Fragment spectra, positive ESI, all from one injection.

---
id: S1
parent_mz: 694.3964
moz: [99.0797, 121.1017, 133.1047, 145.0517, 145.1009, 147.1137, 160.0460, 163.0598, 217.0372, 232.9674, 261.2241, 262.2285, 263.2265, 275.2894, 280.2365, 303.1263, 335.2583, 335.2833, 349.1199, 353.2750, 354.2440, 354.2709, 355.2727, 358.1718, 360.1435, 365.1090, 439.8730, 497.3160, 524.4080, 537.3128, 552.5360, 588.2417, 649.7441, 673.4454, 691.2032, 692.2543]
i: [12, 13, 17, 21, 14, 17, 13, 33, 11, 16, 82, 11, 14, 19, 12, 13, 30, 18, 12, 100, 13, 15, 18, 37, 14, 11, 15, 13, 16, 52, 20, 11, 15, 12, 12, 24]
Small ions: 163.0598 C6H11O5+, 145.1009 C11H13+. RT = 5.1 min

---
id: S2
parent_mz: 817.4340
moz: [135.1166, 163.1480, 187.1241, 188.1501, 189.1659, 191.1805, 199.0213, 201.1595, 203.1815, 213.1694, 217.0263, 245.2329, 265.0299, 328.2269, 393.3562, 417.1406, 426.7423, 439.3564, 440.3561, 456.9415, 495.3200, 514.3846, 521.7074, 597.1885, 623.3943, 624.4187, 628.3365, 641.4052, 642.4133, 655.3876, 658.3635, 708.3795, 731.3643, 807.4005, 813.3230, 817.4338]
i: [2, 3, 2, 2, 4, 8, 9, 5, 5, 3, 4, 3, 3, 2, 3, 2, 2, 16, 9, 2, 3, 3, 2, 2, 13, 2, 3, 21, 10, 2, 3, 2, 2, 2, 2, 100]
assignment: ["C10H15+", "C12H19+", null, null, null, null, "C6H8NaO6+", null, null, null, null, null, null, null, null, null, null, "C30H47O2+", null, null, null, null, null, null, "C38H55O7+", null, null, "C38H57O8+", "C38H58O8+•", null, null, null, null, null, null, "precursor"]
[M+Na]+ of C42H66O14; a weak lead is Wedelin, CC1(C)CCC2(C(=O)OC3OC(CO)C(O)C(O)C3O)CCC3(C)C(=CCC4C5(C)CCC(OC6OC(C(=O)O)C(O)C(O)C6O)C(C)(C)C5CCC43C)C2C1 or something close to it. Likely class: Prenol lipids. RT = 4.4 min.
Chance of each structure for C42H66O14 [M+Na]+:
- 37% Wedelin, CC1(C)CCC2(C(=O)OC3OC(CO)C(O)C(O)C3O)CCC3(C)C(=CCC4C5(C)CCC(OC6OC(C(=O)O)C(O)C(O)C6O)C(C)(C)C5CCC43C)C2C1
- 9% CC1CCC2(C(=O)OC3OC(CO)C(O)C(O)C3O)CCC3(C)C(=CCC4C5(C)CCC(OC6OC(C(=O)O)C(O)C(O)C6O)C(C)(C)C5CCC43C)C2C1C
- 54% other

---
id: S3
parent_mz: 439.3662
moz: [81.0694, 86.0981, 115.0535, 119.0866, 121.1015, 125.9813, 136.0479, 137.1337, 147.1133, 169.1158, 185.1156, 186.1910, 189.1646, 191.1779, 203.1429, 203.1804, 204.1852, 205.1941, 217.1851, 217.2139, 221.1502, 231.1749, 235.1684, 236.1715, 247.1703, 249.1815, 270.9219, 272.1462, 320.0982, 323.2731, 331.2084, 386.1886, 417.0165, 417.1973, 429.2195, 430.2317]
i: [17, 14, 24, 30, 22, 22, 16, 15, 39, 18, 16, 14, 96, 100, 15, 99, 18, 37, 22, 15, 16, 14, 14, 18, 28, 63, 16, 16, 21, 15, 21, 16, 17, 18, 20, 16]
Small ions: 121.1015 C9H13+, 115.0535 C9H7+, 81.0694 C6H9+. RT = 4.4 min

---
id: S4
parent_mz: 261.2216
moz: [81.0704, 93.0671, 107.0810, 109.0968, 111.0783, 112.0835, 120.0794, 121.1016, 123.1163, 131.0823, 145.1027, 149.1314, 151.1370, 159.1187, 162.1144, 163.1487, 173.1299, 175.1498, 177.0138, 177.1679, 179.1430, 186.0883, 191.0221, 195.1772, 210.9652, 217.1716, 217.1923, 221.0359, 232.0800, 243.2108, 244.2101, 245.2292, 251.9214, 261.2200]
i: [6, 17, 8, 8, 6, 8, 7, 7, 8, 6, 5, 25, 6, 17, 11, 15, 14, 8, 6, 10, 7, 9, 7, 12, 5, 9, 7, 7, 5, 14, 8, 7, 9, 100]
Neutral losses: H2O to 243.2108. Small ions: 123.1163 C9H15+. RT = 5.6 min

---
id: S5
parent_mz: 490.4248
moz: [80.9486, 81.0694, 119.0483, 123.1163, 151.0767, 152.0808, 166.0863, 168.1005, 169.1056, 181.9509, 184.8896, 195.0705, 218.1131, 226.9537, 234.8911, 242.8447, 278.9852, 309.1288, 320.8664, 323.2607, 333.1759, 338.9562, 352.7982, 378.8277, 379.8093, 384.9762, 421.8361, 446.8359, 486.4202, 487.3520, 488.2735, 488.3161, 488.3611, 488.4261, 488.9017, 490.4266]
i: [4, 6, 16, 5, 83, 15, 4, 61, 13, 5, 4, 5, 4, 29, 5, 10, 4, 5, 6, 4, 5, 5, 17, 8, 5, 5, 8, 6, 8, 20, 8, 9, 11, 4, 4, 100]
Ion formula C31H56NO3+; adduct and structure open. RT = 8.9 min

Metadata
Organism: Homo sapiens
Instrument: impact
Study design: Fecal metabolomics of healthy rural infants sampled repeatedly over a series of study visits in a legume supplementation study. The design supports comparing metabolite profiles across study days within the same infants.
Extract: ethanol-water (9:1)
Method: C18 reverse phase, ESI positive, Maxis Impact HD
Clinical group: healthy
Material: feces
Time: day 24
Dataset: Malawi Legume Study
Tags: Stool, metabolomics
